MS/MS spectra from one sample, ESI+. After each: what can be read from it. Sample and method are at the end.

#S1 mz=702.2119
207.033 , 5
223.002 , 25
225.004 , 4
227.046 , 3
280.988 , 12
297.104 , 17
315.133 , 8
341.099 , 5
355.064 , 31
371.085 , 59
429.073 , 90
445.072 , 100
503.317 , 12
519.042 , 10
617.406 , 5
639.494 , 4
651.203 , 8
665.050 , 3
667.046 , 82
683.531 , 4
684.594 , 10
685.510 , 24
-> Reads as siloxane background ion. A better scan would help confirm this. It comes off at 704 s.

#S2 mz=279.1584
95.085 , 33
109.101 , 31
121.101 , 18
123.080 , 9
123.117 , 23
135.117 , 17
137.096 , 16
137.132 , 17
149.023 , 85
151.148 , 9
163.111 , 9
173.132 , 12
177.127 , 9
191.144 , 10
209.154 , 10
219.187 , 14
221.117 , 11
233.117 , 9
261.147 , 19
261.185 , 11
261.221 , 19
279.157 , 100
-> C16H23O4+; most likely C16H22O4 as [M+H]+. No structure assigned. Class: Benzene and substituted derivatives. It comes off at 705 s.
Possible structures for C16H22O4 [M+H]+ (probability): Dibutyl phthalate, CCCCOC(=O)c1ccccc1C(=O)OCCCC 0.20 | Diisobutyl phthalate, CC(C)COC(=O)c1ccccc1C(=O)OCC(C)C 0.11 | MEHP, CCCCC(CC)COC(=O)c1ccccc1C(=O)O 0.06 | Octyl hydrogen phthalate, CCCCCCCCOC(=O)c1ccccc1C(=O)O 0.04 | something else 0.59
Peaks: 95.085 = C7H11+ loss of C9H12O4 | 109.101 = C8H13+ loss of C8H10O4 | 121.101 = C9H13+ loss of C7H10O4 | 123.080 = C8H11O+ loss of C8H12O3 | 123.117 = C9H15+ loss of C7H8O4 | 135.117 = C10H15+ loss of C6H8O4 | 137.096 = C9H13O+ loss of C7H10O3 | 137.132 = C10H17+ loss of C6H6O4 | 149.023 = C8H5O3+ loss of C8H18O | 151.148 = C11H19+ loss of C5H4O4 | 163.111 = C11H15O+ loss of C5H8O3 | 173.132 = C13H17+ loss of C3H6O4 | 177.127 = C12H17O+ loss of C4H6O3 | 209.154 = C13H21O2+ loss of C3H2O2 | 221.117 = C13H17O3+ loss of C3H6O | 233.117 = C14H17O3+ loss of C2H6O | 279.157 = precursor

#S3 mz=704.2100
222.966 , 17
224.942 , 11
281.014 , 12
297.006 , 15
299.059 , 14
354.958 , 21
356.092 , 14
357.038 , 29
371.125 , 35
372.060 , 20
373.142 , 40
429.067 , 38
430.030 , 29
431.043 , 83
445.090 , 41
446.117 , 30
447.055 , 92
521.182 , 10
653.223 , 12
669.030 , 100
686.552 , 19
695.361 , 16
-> Reads as siloxane background ion. A better scan would help confirm this. It comes off at 707 s.

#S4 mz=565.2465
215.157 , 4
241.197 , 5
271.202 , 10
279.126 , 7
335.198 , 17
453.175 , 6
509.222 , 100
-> Ranked ion formulas (unconfirmed): C30H37N4O5S+, score 0.09. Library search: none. It comes off at 725 s.

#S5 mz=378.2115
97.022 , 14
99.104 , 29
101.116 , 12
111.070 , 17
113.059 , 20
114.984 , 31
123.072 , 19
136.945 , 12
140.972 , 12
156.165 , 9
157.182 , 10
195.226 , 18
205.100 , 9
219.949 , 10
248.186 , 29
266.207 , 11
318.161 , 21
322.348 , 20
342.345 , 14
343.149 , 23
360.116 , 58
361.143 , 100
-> Small ions: 113.059 C6H9O2+. No formula scored well. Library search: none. It comes off at 737 s.

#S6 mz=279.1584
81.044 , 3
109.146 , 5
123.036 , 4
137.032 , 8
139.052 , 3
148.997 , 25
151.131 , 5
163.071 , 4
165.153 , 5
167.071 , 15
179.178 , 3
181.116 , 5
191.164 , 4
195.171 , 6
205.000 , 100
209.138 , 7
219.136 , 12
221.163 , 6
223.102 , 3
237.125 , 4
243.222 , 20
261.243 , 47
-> Tentative composition C16H23O4+. Some main peaks are unassigned, so the spectrum may be mixed. It comes off at 747 s.

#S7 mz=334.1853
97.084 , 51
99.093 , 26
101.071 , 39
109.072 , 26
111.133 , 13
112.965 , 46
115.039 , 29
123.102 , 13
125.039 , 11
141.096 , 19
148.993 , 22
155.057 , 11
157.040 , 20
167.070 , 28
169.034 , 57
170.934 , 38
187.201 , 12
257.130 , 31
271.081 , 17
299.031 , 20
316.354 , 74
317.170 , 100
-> Small ions: 115.039 C5H7O3+, 101.071 C4H9N2O+. No formula scored well. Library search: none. It comes off at 752 s.

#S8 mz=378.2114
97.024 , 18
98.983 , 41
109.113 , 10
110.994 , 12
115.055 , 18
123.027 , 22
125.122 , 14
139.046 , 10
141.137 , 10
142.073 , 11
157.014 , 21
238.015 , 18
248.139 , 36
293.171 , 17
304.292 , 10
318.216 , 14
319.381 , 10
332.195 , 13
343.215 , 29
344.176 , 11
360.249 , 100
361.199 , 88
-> Tentative composition C17H32NO8+. A better scan would help confirm this. Some main peaks are unassigned, so the spectrum may be mixed. It comes off at 760 s.

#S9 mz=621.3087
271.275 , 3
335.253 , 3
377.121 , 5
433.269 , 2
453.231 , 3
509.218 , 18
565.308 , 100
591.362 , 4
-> Composition C33H51O7P2+; not identified further. A better scan would help confirm this. Some main peaks are unassigned, so the spectrum may be mixed. It comes off at 764 s.

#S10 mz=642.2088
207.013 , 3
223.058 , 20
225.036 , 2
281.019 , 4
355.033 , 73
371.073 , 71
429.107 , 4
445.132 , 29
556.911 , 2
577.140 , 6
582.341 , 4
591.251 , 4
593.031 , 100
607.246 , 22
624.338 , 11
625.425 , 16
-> Reads as siloxane background ion. A better scan would help confirm this. It comes off at 777 s.

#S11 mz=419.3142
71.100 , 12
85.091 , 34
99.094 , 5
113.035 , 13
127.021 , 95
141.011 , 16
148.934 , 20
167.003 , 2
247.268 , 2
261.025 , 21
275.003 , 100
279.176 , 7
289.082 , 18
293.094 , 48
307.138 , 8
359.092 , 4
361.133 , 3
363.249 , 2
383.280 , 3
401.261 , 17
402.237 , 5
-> Composition C26H43O4+; not identified further. A better scan would help confirm this. Some main peaks are unassigned, so the spectrum may be mixed. It comes off at 789 s.

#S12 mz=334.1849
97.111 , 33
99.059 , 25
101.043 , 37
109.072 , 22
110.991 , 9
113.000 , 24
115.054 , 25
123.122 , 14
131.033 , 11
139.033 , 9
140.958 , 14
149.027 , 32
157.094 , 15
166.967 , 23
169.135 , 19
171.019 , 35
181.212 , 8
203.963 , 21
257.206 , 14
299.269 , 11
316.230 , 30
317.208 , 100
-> Composition C15H28NO7+; not identified further. A better scan would help confirm this. Some main peaks are unassigned, so the spectrum may be mixed. It comes off at 790 s.

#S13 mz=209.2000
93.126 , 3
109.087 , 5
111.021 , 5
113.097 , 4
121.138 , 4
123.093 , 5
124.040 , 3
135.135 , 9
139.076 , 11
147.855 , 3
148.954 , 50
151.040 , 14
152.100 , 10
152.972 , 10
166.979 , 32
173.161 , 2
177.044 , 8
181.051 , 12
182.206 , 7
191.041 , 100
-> Tentative composition C13H25N2+. A better scan would help confirm this. Some main peaks are unassigned, so the spectrum may be mixed. It comes off at 804 s.

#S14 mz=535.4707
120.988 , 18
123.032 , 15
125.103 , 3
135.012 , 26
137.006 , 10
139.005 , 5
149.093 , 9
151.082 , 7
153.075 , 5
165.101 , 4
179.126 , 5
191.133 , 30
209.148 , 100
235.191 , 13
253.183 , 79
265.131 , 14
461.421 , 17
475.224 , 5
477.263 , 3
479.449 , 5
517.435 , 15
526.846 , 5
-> Composition C34H63O4+; not identified further. A better scan would help confirm this. Some main peaks are unassigned, so the spectrum may be mixed. It comes off at 813 s.

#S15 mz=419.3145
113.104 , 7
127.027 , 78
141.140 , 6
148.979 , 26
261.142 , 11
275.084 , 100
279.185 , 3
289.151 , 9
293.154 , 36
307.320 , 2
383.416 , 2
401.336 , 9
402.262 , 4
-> Tentative composition C26H43O4+. A better scan would help confirm this. Some main peaks are unassigned, so the spectrum may be mixed. It comes off at 816 s.

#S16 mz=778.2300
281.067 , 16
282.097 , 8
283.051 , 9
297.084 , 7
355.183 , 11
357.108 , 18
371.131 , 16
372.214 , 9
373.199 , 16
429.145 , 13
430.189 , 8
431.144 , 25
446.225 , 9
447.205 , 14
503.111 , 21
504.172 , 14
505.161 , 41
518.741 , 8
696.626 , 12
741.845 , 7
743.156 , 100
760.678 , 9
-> Reads as siloxane background ion. A better scan would help confirm this. It comes off at 817 s.

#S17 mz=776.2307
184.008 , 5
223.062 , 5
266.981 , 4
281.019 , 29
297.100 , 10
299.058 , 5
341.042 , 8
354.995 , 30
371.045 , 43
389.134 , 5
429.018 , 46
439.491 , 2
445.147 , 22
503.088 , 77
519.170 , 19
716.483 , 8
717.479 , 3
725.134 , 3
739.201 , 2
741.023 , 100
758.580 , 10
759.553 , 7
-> Reads as siloxane background ion. A better scan would help confirm this. It comes off at 823 s.

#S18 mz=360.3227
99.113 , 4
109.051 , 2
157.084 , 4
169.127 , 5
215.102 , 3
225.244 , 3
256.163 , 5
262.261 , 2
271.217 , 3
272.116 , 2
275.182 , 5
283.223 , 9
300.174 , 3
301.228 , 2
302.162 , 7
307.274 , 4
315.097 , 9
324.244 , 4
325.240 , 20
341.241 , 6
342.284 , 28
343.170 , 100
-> Composition C22H43NNaO+; not identified further. Another ion of the same compound would help confirm this. Some main peaks are unassigned, so the spectrum may be mixed. It comes off at 825 s.

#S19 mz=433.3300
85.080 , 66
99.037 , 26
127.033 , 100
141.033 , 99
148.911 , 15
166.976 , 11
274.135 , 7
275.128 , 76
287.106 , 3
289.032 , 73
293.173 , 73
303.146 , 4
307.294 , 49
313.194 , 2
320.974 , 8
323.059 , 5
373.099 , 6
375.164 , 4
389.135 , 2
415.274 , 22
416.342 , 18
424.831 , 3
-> Tentative composition C27H45O4+. Some main peaks are unassigned, so the spectrum may be mixed. It comes off at 828 s.

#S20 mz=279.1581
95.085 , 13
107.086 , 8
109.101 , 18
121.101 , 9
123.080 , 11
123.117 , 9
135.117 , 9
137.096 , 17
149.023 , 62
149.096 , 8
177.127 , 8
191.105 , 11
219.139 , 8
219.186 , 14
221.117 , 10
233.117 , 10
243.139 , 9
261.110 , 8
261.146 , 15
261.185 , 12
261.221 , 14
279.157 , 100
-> C16H23O4+; most likely C16H22O4 as [M+H]+. No structure assigned. Class: Benzene and substituted derivatives. A better scan would help confirm this. It comes off at 830 s.
Possible structures for C16H22O4 [M+H]+ (probability): Dibutyl phthalate, CCCCOC(=O)c1ccccc1C(=O)OCCCC 0.08 | Octyl hydrogen phthalate, CCCCCCCCOC(=O)c1ccccc1C(=O)O 0.03 | something else 0.89
Peaks: 95.085 = C7H11+ loss of C9H12O4 | 107.086 = C8H11+ loss of C8H12O4 | 109.101 = C8H13+ loss of C8H10O4 | 121.101 = C9H13+ loss of C7H10O4 | 123.080 = C8H11O+ loss of C8H12O3 | 123.117 = C9H15+ loss of C7H8O4 | 135.117 = C10H15+ loss of C6H8O4 | 137.096 = C9H13O+ loss of C7H10O3 | 149.023 = C8H5O3+ loss of C8H18O | 149.096 = C10H13O+ loss of C6H10O3 | 177.127 = C12H17O+ loss of C4H6O3 | 221.117 = C13H17O3+ loss of C3H6O | 233.117 = C14H17O3+ loss of C2H6O | 243.139 = C16H19O2+ loss of 2 H2O | 279.157 = precursor

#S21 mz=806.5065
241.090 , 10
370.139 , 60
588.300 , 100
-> Tentative composition C48H69N3NaO6+. A better scan would help confirm this. It comes off at 847 s.

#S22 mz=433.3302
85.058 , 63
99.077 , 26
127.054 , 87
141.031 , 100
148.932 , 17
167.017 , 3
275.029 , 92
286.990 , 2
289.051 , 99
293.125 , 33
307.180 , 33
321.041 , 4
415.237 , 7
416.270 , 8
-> Composition C27H45O4+; not identified further. A better scan would help confirm this. Some main peaks are unassigned, so the spectrum may be mixed. It comes off at 851 s.

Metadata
Acquired on: LTQ Velos ETD
Preparation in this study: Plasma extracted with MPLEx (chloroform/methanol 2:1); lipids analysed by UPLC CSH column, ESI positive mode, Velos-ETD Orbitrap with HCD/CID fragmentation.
Run type: pooled QC
Method: LC-MS/MS lipidomics, positive mode
Title: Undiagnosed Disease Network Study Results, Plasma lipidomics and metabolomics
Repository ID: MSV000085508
